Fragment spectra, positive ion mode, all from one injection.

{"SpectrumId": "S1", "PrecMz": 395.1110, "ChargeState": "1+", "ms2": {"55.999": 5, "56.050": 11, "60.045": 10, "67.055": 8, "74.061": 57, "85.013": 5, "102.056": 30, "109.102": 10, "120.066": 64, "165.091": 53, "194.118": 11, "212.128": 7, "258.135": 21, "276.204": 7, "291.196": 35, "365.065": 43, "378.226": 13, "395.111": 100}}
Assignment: The ion is C20H20NaO7+. A better scan would help confirm this. Elutes at 20.7 min.

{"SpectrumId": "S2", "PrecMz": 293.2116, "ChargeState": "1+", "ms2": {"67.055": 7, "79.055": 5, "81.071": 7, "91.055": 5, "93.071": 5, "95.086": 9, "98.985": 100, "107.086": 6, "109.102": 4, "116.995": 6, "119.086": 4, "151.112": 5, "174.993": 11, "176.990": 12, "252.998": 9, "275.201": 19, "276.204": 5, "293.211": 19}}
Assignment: The ion is C18H29O3+. Much of the strong signal is not assigned to this ion. Elutes at 20.6 min.

{"SpectrumId": "S3", "PrecMz": 402.2859, "ChargeState": "1+", "ms2": {"57.071": [6, "C4H9+"], "60.045": [69, "C2H6NO+"], "67.055": [7, "C5H7+"], "69.071": [8, "C5H9+"], "81.071": [17, "C6H9+"], "88.040": [20, "C3H6NO2+"], "93.071": [7, "C7H9+"], "95.086": [7, "C7H11+"], "106.050": [100, "C3H8NO3+"], "107.049": [5, "C7H7O+"], "121.102": [7, "C9H13+"], "279.232": 7, "366.268": 25, "367.269": 5, "373.094": 6, "384.276": [47, "C21H38NO5+ (loss of H2O)"], "385.279": 16, "402.284": [20, "precursor"]}}
Assignment: C21H40NO6+; most likely C21H39NO6 as [M+H]+. No structure assigned. Elutes at 20.7 min.

{"SpectrumId": "S4", "PrecMz": 310.2359, "ChargeState": "1+", "ms2": {"67.055": [17, "C5H7+"], "69.071": [9, "C5H9+"], "71.086": [8, "C5H11+"], "81.071": [14, "C6H9+"], "91.055": [5, "C7H7+"], "93.071": [11, "C7H9+"], "95.086": [17, "C7H11+"], "97.102": [4, "C7H13+"], "99.081": [5, "C6H11O+"], "107.050": [10, "C7H7O+"], "107.086": [9, "C8H11+"], "109.102": [10, "C8H13+"], "121.102": [9, "C9H13+"], "125.097": [5, "C8H13O+"], "139.112": [13, "C9H15O+"], "275.201": 16, "293.211": 38, "310.237": [100, "precursor"]}}
Assignment: Tentative composition C16H33NNaO3+. This ion alone may not settle the call. Elutes at 20.5 min.

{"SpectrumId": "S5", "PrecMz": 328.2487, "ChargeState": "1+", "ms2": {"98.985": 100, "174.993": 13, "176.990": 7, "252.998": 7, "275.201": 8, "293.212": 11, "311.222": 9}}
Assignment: C18H34NO4+; most likely C18H30O4 as [M+NH4]+. No structure assigned. Much of the strong signal is not assigned to this ion. Elutes at 20.7 min.

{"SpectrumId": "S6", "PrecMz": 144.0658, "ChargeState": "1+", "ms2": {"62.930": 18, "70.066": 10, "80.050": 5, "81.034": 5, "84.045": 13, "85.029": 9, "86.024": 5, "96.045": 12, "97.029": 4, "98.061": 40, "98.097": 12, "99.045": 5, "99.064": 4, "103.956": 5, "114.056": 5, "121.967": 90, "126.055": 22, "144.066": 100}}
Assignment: The ion is C6H10NO3+. Elutes at 20.4 min.

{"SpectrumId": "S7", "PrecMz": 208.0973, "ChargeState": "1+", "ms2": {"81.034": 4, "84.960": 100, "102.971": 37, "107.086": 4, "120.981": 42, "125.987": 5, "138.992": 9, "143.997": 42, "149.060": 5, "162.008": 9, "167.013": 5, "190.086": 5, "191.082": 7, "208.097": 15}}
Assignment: Tentative composition C11H14NO3+. This spectrum alone may not be enough to confirm it. Much of the strong signal is not assigned to this ion. Elutes at 20.7 min.

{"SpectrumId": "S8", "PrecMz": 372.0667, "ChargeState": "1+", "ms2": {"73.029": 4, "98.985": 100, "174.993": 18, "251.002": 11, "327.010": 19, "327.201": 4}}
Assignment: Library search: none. Formula candidates: C9H20NNaO11P+ (74% of fragment height). Precursor loses C2H7N to 327.010. Elutes at 20.4 min.

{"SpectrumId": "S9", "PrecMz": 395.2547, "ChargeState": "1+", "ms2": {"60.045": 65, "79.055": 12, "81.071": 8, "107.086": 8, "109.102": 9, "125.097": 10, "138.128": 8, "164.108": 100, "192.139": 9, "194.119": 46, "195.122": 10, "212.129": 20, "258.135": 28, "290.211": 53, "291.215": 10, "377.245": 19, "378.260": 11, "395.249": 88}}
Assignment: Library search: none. Formula: undetermined. Precursor loses H2O to 377.245. Fragments with one fitting formula: 164.108 C10H14NO+, 138.128 C9H16N+, 125.097 C8H13O+, 109.102 C8H13+, 107.086 C8H11+, 81.071 C6H9+. Elutes at 20.5 min.

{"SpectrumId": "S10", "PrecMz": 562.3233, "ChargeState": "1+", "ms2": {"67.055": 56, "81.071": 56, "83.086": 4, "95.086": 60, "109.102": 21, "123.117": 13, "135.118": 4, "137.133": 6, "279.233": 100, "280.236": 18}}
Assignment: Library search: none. Formula candidates: C27H48NO11+ (76% of fragment height). If C27H48NO11+: assigned ions: 279.233 C18H31O2+, 137.133 C10H17+, 135.118 C10H15+, 123.117 C9H15+, 109.102 C8H13+, 95.086 C7H11+, 83.086 C6H11+, 81.071 C6H9+, 67.055 C5H7+. Elutes at 20.4 min.

{"SpectrumId": "S11", "PrecMz": 279.2324, "ChargeState": "1+", "ms2": {"57.071": [11, "C4H9+"], "67.055": [52, "C5H7+"], "69.071": [15, "C5H9+"], "79.055": [6, "C6H7+"], "81.071": [77, "C6H9+"], "83.086": [5, "C6H11+"], "93.070": [13, "C7H9+"], "95.086": [63, "C7H11+"], "107.086": [10, "C8H11+"], "109.102": [30, "C8H13+"], "123.118": [12, "C9H15+"], "135.117": [6, "C10H15+"], "137.133": [5, "C10H17+"], "149.024": 100, "150.027": 14, "168.042": 10, "261.220": 5, "279.232": [42, "precursor"]}}
Assignment: The ion is C18H31O2+. Class: Fatty Acyls. Elutes at 20.6 min.

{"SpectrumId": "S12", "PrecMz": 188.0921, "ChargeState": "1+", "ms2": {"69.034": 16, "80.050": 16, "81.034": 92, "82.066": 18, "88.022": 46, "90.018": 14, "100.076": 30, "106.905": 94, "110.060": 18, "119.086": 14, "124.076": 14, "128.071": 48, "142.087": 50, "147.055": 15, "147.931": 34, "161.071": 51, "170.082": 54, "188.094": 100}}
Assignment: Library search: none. Formula: undetermined. Precursor loses H2O to 170.082, CH2O2 to 142.087, C2H4O2 to 128.071, CH2O2 + H2O to 124.076. Fragments with one fitting formula: 170.082 C8H12NO3+, 142.087 C7H12NO2+, 128.071 C6H10NO2+, 119.086 C9H11+, 110.060 C6H8NO+, 100.076 C5H10NO+, 82.066 C5H8N+, 81.034 C5H5O+, 80.050 C5H6N+, 69.034 C4H5O+. Elutes at 20.6 min.

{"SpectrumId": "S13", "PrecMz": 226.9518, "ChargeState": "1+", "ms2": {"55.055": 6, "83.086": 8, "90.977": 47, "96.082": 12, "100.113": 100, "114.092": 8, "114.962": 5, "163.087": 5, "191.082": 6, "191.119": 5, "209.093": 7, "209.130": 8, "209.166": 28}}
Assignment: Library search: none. Formula: undetermined. Elutes at 20.7 min.

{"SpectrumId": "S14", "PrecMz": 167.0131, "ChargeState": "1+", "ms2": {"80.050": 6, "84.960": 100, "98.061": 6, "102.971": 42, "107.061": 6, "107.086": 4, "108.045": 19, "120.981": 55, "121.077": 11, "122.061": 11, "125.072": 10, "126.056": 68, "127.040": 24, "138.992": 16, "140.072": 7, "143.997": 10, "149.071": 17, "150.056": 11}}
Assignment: Probably not a sample metabolite as such: calcium adduct ion, CaC5H7N2O2+. Elutes at 20.5 min.

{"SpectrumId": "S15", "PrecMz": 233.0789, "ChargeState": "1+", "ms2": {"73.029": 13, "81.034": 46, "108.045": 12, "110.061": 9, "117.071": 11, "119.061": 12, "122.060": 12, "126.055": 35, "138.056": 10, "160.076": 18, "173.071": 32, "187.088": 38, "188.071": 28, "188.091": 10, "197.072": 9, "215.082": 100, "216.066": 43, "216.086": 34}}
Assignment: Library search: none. Formula: undetermined. Fragments with one fitting formula: 138.056 C7H8NO2+, 126.055 C6H8NO2+, 117.071 C9H9+, 110.061 C6H8NO+, 108.045 C6H6NO+, 81.034 C5H5O+, 73.029 C3H5O2+. Elutes at 20.7 min.

{"SpectrumId": "S16", "PrecMz": 239.1492, "ChargeState": "1+", "ms2": {"57.071": [5, "C4H9+"], "69.034": [5, "C4H5O+"], "69.071": [5, "C5H9+"], "81.034": [10, "C5H5O+"], "89.060": [100, "C4H9O2+ from *CCOCCO"], "90.064": 5, "95.086": [8, "C7H11+"], "119.086": [5, "C9H11+"], "133.087": [29, "C6H13O3+ from *CCOCCOCCO"], "194.082": 4, "221.093": 9, "222.076": 5}}
Assignment: [M+H]+ of C10H22O6, probably pentaethylene glycol, OCCOCCOCCOCCOCCO. Elutes at 20.6 min.
Possible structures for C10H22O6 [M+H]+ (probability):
pentaethylene glycol, OCCOCCOCCOCCOCCO (75%)
none of these (25%)

{"SpectrumId": "S17", "PrecMz": 450.2547, "ChargeState": "1+", "ms2": {"285.139": 2, "301.135": [2, "C20H17N2O+"], "301.171": [2, "C21H21N2+"], "302.174": 1, "329.201": 2, "377.156": 2, "378.168": 1, "391.179": 1, "392.180": 1, "406.193": [17, "C27H24N3O+ (loss of C3H8)"], "407.196": 5, "420.208": [2, "C28H26N3O+ (loss of C2H6)"], "421.213": 3, "422.219": 1, "450.255": [100, "precursor"]}}
Assignment: C30H32N3O+; most likely C30H31N3O as [M+H]+. No structure assigned. Elutes at 20.4 min.

{"SpectrumId": "S18", "PrecMz": 400.2699, "ChargeState": "1+", "ms2": {"60.045": [62, "C2H6NO+"], "67.055": [12, "C5H7+"], "69.071": [14, "C5H9+"], "73.029": [13, "C3H5O2+"], "81.071": [14, "C6H9+"], "88.040": [22, "C3H6NO2+"], "93.071": [12, "C7H9+"], "95.086": [12, "C7H11+"], "106.051": [100, "C3H8NO3+"], "121.102": [10, "C9H13+"], "137.096": [10, "C9H13O+"], "277.217": [16, "C18H29O2+"], "295.227": 8, "364.251": [12, "C21H34NO4+ (loss of 2 H2O)"], "365.253": 8, "382.260": [76, "C21H36NO5+ (loss of H2O)"], "383.263": 22, "400.269": [25, "precursor"]}}
Assignment: C21H38NO6+; most likely C21H37NO6 as [M+H]+. No structure assigned. Elutes at 20.6 min.

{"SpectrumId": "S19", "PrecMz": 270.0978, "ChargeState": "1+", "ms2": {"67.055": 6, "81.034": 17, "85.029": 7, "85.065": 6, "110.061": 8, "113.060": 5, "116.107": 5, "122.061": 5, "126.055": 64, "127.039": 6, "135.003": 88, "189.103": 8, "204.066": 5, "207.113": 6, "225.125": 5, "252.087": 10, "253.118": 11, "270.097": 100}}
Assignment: Tentative composition C12H16NO6+. This spectrum alone may not be enough to confirm it. Elutes at 20.7 min.

{"SpectrumId": "S20", "PrecMz": 283.1756, "ChargeState": "1+", "ms2": {"57.071": [6, "C4H9+"], "67.055": [21, "C5H7+"], "69.071": [23, "C5H9+"], "81.071": [23, "C6H9+"], "83.086": [7, "C6H11+"], "89.060": [100, "C4H9O2+ from *CCOCCO"], "90.056": 29, "93.070": [8, "C7H9+"], "95.086": [20, "C7H11+"], "113.060": [17, "C6H9O2+"], "114.962": 82, "133.086": [43, "C6H13O3+ from *CCOCCOCCO"], "135.118": [6, "C10H15+"], "147.045": 8, "171.024": 24, "227.088": 6, "239.149": 17, "283.176": [7, "precursor"]}}
Assignment: [M+H]+ of C12H26O7, probably Hexaethylene glycol, OCCOCCOCCOCCOCCOCCO. Elutes at 20.4 min.
Possible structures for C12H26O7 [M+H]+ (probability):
Hexaethylene glycol, OCCOCCOCCOCCOCCOCCO (77%)
none of these (23%)

{"SpectrumId": "S21", "PrecMz": 616.4642, "ChargeState": "1+", "ms2": {"59.050": [100, "C3H7O+"], "117.092": [33, "C6H13O2+"], "175.134": [19, "C9H19O3+"], "233.174": 14, "291.218": [6, "C15H31O5+"], "599.434": 11, "616.467": [12, "precursor"]}}
Assignment: [M+NH4]+ of C30H62O11, probably PPG (10), CC(O)COC(C)COC(C)COC(C)COC(C)COC(C)COC(C)COC(C)COC(C)COC(C)CO. Elutes at 20.5 min.
Possible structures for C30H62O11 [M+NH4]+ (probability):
PPG (10), CC(O)COC(C)COC(C)COC(C)COC(C)COC(C)COC(C)COC(C)COC(C)COC(C)CO (80%)
CC(O)COC(C)COC(C)COC(C)COC(C)COCC(C)OCC(C)OCC(C)OCC(C)OCC(C)O (6%)
none of these (14%)

{"SpectrumId": "S22", "PrecMz": 214.1264, "ChargeState": "1+", "ms2": {"57.071": [19, "C4H9+"], "71.086": [18, "C5H11+"], "72.081": [11, "C4H10N+"], "74.097": [52, "C4H12N+"], "80.050": [21, "C5H6N+"], "83.086": [10, "C6H11+"], "102.002": [100, "C3H4NOS+"], "116.054": [15, "C5H10NS+ (loss of C6H10O)"], "125.072": 13, "137.071": 56, "151.087": 12, "161.071": 11, "179.082": 22, "186.079": 15, "187.088": 12, "197.092": 18, "197.129": 9, "214.127": [39, "precursor"]}}
Assignment: C11H20NOS+; most likely C11H19NOS as [M+H]+. No structure assigned. Elutes at 20.4 min.
Possible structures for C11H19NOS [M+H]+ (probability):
Octhilinone, CCCCCCCCn1sccc1=O (20%)
none of these (80%)

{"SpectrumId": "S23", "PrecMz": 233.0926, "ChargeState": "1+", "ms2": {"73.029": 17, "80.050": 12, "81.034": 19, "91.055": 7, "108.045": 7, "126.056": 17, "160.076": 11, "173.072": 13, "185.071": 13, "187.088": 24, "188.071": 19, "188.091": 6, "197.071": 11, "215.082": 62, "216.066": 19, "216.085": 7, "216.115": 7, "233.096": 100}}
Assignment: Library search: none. Formula: undetermined. Precursor loses NH3 to 216.066, H2O to 215.082, CH3NO to 188.071, CH2O2 to 187.088. Fragments with one fitting formula: 173.072 C10H9N2O+, 126.056 C6H8NO2+, 108.045 C6H6NO+, 91.055 C7H7+, 81.034 C5H5O+, 80.050 C5H6N+, 73.029 C3H5O2+. Elutes at 20.7 min.

{"SpectrumId": "S24", "PrecMz": 258.2432, "ChargeState": "1+", "ms2": {"57.071": [10, "C4H9+"], "58.066": [4, "C3H8N+"], "71.086": [4, "C5H11+"], "73.029": [48, "C3H5O2+"], "81.070": [3, "C6H9+"], "91.055": [3, "C7H7+"], "98.985": 4, "105.070": [4, "C8H9+"], "119.086": [4, "C9H11+"], "145.102": 4, "147.117": 3, "159.117": 3, "181.098": 9, "205.098": 3, "212.238": [42, "C14H30N+ (loss of CH2O2)"], "213.240": 4, "241.119": 4, "258.244": [100, "precursor"]}}
Assignment: C15H32NO2+; most likely C15H31NO2 as [M+H]+. No structure assigned. Elutes at 20.6 min.

{"SpectrumId": "S25", "PrecMz": 204.0872, "ChargeState": "1+", "ms2": {"57.071": [20, "C4H9+"], "69.034": [26, "C4H5O+"], "81.034": [37, "C5H5O+"], "85.029": [54, "C4H5O2+"], "97.029": [36, "C5H5O2+"], "98.061": [13, "C5H8NO+"], "99.045": [14, "C5H7O2+"], "108.045": [12, "C6H6NO+ (loss of C2H8O4)"], "109.029": [20, "C6H5O2+ (loss of C2H9NO3)"], "126.055": [34, "C6H8NO2+ (loss of C2H6O3)"], "127.039": [21, "C6H7O3+ (loss of C2H7NO2)"], "144.066": [37, "C6H10NO3+ (loss of C2H4O2)"], "149.024": 100, "159.092": 13, "162.077": [30, "C6H12NO4+ (loss of C2H2O)"], "186.076": [12, "C8H12NO4+ (loss of H2O)"], "187.087": 52, "204.086": [24, "precursor"]}}
Assignment: The ion is C8H14NO5+. Elutes at 20.4 min.

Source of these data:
Sample origin: Cyrtopodium glutiniferum
Acquired on: Q Exactive Plus
Preparation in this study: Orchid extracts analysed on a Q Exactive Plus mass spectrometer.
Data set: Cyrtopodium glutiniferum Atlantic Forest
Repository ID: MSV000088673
